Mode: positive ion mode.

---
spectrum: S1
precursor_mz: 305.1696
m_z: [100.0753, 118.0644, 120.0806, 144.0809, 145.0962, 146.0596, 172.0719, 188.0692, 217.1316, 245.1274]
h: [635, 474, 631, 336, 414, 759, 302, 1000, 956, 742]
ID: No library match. No confident formula. By mass alone: 145.0962 C6H13N2O2+, 144.0809 C10H10N+, 120.0806 C8H10N+. Often a marker: 120.0806 (phenylalanine immonium); isomers are possible. Observed at 63 s.

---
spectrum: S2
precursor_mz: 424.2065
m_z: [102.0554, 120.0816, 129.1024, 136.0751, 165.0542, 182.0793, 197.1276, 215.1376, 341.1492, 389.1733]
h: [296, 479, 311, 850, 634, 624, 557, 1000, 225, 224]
annotation: ["C4H8NO2+", null, "C6H13N2O+", "C8H10NO+", "C9H9O3+", null, "C10H17N2O2+", "C10H19N2O3+", "C19H21N2O4+ loss of CH9NO3", null]
ID: C20H30N3O7+; most likely C20H29N3O7 as [M+H]+. No structure assigned. Estimated probability 0.80. Observed at 168 s.
Chance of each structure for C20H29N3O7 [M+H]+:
Glu-Leu-Tyr, CC(C)CC(NC(=O)C(N)CCC(=O)O)C(=O)NC(Cc1ccc(O)cc1)C(=O)O, p=0.32
Leu-Glu-Tyr, CC(C)CC(N)C(=O)NC(CCC(=O)O)C(=O)NC(Cc1ccc(O)cc1)C(=O)O, p=0.13
Glu-Ile-Tyr, CCC(C)C(NC(=O)C(N)CCC(=O)O)C(=O)NC(Cc1ccc(O)cc1)C(=O)O, p=0.08
Ile-Glu-Tyr, CCC(C)C(N)C(=O)NC(CCC(=O)O)C(=O)NC(Cc1ccc(O)cc1)C(=O)O, p=0.05
none of these, p=0.42

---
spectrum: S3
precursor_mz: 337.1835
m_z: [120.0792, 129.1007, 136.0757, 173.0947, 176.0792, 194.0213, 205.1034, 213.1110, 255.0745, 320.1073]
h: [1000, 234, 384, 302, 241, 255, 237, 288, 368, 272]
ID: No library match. No confident formula. By mass alone: 136.0757 C8H10NO+. Often a marker: 136.0757 (tyrosine immonium); isomers are possible. Observed at 103 s.

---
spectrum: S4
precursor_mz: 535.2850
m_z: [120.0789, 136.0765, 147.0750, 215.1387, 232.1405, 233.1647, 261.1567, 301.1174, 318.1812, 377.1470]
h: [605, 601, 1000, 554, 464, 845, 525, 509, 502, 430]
annotation: [null, null, null, "C10H19N2O3+", "C8H18N5O3+", "C14H21N2O+", null, "C16H17N2O4+", "C17H24N3O3+", null]
ID: C25H39N6O7+; most likely C25H38N6O7 as [M+H]+. No structure assigned. Likely class: Polypeptides. A better scan would help confirm this. Estimated probability 0.89. Observed at 188 s.

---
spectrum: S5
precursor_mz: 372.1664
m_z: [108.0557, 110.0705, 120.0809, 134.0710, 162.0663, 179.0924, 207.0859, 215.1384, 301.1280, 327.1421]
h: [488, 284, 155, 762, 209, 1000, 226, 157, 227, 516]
annotation: ["C5H6N3+", "C5H8N3+", "C8H10N+", "C7H8N3+", "C8H8N3O+", "C8H11N4O+", null, null, "C15H17N4O3+ loss of C3H5NO", null]
ID: Ion formula probably C18H22N5O4+. Estimated probability 0.61. Observed at 147 s.

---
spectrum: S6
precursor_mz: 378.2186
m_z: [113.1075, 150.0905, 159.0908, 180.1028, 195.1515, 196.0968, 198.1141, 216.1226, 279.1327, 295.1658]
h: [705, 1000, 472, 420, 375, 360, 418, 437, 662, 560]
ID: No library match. No confident formula. By mass alone: 159.0908 C10H11N2+, 113.1075 C6H13N2+. Often a marker: 159.0908 (tryptophan immonium); isomers are possible. Observed at 138 s.

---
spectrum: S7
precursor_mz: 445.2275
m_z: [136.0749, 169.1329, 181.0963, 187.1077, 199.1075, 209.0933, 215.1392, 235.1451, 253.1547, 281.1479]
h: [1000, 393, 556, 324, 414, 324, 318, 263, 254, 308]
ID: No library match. No confident formula. Observed at 177 s.

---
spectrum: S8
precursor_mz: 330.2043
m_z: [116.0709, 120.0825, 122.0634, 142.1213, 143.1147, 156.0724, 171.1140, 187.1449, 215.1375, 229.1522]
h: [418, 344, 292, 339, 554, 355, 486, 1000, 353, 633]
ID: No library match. No confident formula. By mass alone: 116.0709 C5H10NO2+. Observed at 92 s.

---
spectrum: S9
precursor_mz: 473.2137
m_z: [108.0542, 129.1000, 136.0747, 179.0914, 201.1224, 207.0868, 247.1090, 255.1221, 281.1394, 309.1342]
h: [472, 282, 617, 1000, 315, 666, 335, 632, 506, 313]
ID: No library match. No confident formula. Observed at 151 s.

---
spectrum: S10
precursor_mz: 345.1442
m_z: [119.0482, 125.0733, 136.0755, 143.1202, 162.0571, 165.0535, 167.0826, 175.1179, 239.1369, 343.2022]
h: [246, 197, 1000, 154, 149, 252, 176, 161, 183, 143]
annotation: ["C8H7O+", null, "C8H10NO+", null, null, "C9H9O3+", null, null, null, null]
ID: [M+H]+ of C18H20N2O5; a weak lead is Tyr-Tyr, NC(Cc1ccc(O)cc1)C(=O)NC(Cc1ccc(O)cc1)C(=O)O or something close to it. Estimated probability 0.64. Observed at 71 s.
Chance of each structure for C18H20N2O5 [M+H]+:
Tyr-Tyr, NC(Cc1ccc(O)cc1)C(=O)NC(Cc1ccc(O)cc1)C(=O)O, p=0.45
COC(=O)C(NC(=O)C(N)Cc1ccc(O)cc1)c1ccccc1O, p=0.03
none of these, p=0.52

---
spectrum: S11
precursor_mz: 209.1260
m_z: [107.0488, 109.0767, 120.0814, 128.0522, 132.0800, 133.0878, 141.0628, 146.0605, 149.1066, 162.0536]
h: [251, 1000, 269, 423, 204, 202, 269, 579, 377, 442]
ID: Ion formula probably C9H18N2NaO2+. This ion alone may not settle the call. Much of the strong signal is not assigned to this ion. Observed at 50 s.

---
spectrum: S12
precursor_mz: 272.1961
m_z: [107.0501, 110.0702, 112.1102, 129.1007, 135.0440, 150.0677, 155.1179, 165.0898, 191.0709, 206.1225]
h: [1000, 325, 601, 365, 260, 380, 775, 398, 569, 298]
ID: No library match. No confident formula. By mass alone: 155.1179 C8H15N2O+, 110.0702 C5H8N3+. Often a marker: 110.0702 (histidine immonium); isomers are possible. Observed at 198 s.

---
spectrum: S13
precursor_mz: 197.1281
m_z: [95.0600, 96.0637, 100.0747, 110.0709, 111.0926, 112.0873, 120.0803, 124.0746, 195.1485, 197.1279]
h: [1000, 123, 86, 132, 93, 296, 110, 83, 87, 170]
annotation: ["C5H7N2+", null, "C5H10NO+ loss of C5H7NO", null, null, null, "C8H10N+ loss of C2H7NO2", "C7H10NO+ loss of C3H7NO", null, "C10H17N2O2+ precursor"]
ID: C10H17N2O2+; most likely C10H16N2O2 as [M+H]+. No structure assigned. Estimated probability 0.87. Observed at 37 s.

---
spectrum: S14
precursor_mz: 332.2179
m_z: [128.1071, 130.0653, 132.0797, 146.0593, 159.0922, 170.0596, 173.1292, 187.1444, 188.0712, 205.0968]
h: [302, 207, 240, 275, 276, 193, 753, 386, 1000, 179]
annotation: ["C7H14NO+", "C9H8N+", "C9H10N+", "C9H8NO+", "C10H11N2+", "C11H8NO+", "C8H17N2O2+", "C9H19N2O2+", null, null]
ID: C15H30N3O5+; most likely C15H29N3O5 as [M+H]+. No structure assigned. A better scan would help confirm this. Estimated probability 0.88. Observed at 131 s.

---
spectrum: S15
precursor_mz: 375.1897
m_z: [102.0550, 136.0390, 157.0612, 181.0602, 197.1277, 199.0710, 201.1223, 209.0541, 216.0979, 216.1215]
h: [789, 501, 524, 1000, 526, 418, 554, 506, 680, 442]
annotation: ["C4H8NO2+", "C7H6NO2+", "C6H9N2O3+", "C8H9N2O3+", "C10H17N2O2+", "C8H11N2O4+", "C9H17N2O3+", null, "C8H14N3O4+", null]
ID: C15H27N4O7+; most likely C15H26N4O7 as [M+H]+. No structure assigned. A better scan would help confirm this. Estimated probability 0.86. Observed at 47 s.
Chance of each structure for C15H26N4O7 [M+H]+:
Asn-Glu-Leu, CC(C)CC(NC(=O)C(CCC(=O)O)NC(=O)C(N)CC(N)=O)C(=O)O, p=0.11
Asn-Glu-Ile, CCC(C)C(NC(=O)C(CCC(=O)O)NC(=O)C(N)CC(N)=O)C(=O)O, p=0.07
none of these, p=0.82

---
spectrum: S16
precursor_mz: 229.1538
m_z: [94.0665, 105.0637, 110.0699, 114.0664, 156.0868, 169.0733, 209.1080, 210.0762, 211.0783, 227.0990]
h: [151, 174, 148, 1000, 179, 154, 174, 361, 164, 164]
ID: Ion formula probably C11H21N2O3+. Possibly formed in the source. Much of the strong signal is not assigned to this ion. Observed at 98 s.

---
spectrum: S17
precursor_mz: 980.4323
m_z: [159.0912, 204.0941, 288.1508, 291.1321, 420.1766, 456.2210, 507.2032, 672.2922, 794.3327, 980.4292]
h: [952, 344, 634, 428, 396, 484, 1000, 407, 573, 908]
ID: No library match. No confident formula. By mass alone: 159.0912 C10H11N2+. Often a marker: 159.0912 (tryptophan immonium); isomers are possible. Observed at 193 s.

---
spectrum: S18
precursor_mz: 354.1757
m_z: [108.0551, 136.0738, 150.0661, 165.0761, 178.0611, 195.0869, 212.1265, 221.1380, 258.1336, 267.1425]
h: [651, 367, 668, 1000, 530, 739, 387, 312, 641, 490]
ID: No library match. No confident formula. By mass alone: 108.0551 C5H6N3+. Observed at 46 s.

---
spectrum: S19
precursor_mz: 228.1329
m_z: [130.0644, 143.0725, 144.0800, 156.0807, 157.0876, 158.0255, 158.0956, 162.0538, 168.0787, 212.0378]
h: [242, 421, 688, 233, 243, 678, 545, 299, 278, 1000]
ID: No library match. No confident formula. Observed at 128 s.

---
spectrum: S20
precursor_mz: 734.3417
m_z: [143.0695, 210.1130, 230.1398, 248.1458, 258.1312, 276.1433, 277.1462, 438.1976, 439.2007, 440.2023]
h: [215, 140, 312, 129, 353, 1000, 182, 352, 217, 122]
annotation: ["C7H11O3+", "C11H16NO3+", null, null, null, "C12H22NO6+", null, "C18H32NO11+", null, null]
ID: Ion formula probably C30H56NO19+. A better scan would help confirm this. Estimated probability 0.63. Observed at 87 s.

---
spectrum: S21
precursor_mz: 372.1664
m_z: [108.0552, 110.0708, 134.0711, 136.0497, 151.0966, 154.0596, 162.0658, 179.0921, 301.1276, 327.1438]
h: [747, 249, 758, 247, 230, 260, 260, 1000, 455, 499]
annotation: ["C5H6N3+", "C5H8N3+", "C7H8N3+", "C6H6N3O+", null, null, "C8H8N3O+", "C8H11N4O+", "C15H17N4O3+ loss of C3H5NO", "C17H19N4O3+ loss of CH3NO"]
ID: Ion formula probably C18H22N5O4+. Estimated probability 0.61. Observed at 180 s.

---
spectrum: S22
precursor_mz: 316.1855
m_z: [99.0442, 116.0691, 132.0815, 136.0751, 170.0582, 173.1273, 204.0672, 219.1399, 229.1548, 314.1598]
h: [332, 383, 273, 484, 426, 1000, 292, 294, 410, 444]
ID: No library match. No confident formula. By mass alone: 132.0815 C9H10N+, 99.0442 C5H7O2+. Observed at 89 s.

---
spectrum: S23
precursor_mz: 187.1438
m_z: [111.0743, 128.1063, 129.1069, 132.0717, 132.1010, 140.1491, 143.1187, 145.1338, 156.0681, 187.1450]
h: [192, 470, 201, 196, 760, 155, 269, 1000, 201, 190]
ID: C9H19N2O2+; most likely C9H18N2O2 as [M+H]+. No structure assigned. Observed at 42 s.

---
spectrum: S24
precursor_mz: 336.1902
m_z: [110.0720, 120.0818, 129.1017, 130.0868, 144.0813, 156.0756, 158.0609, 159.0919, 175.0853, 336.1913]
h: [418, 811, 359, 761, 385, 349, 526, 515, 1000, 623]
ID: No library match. No confident formula. By mass alone: 156.0756 C6H10N3O2+, 144.0813 C10H10N+, 130.0868 C6H12NO2+. Observed at 57 s.

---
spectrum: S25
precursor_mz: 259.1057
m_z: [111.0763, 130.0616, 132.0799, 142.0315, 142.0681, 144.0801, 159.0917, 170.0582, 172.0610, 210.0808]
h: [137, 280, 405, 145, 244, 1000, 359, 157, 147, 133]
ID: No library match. No confident formula. By mass alone: 144.0801 C10H10N+, 132.0799 C9H10N+. Observed at 76 s.

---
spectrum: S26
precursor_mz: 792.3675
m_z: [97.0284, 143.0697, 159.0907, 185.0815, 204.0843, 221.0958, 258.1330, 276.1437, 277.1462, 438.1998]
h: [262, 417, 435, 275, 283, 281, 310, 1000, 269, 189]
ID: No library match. No confident formula. By mass alone: 159.0907 C10H11N2+, 97.0284 C5H5O2+. Often a marker: 159.0907 (tryptophan immonium); isomers are possible. Observed at 169 s.

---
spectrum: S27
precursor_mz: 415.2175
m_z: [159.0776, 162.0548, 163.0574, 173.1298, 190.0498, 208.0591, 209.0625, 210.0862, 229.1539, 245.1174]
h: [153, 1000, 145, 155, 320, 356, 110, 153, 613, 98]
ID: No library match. No confident formula. Observed at 111 s.

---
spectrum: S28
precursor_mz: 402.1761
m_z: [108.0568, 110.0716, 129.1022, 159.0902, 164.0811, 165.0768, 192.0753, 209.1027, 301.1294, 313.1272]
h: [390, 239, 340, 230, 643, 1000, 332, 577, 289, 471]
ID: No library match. No confident formula. By mass alone: 129.1022 C6H13N2O+. Observed at 170 s.

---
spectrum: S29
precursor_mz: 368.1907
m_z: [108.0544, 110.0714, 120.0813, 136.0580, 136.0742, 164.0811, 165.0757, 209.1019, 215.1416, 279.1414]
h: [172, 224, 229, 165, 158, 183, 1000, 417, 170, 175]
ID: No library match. No confident formula. By mass alone: 120.0813 C8H10N+. Often a marker: 120.0813 (phenylalanine immonium); isomers are possible. Observed at 143 s.

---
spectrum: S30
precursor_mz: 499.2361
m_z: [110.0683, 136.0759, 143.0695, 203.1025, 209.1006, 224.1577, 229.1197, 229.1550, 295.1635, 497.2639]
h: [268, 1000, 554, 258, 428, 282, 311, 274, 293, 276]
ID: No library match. No confident formula. By mass alone: 136.0759 C8H10NO+. Often a marker: 136.0759 (tyrosine immonium); isomers are possible. Observed at 137 s.

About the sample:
Organisms in the study include: Homo sapiens, Rattus norvegicus
Acquired on: maXis
Preparation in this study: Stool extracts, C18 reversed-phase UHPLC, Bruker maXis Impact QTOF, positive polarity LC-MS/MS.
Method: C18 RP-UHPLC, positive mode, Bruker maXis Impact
Material: stool
Title: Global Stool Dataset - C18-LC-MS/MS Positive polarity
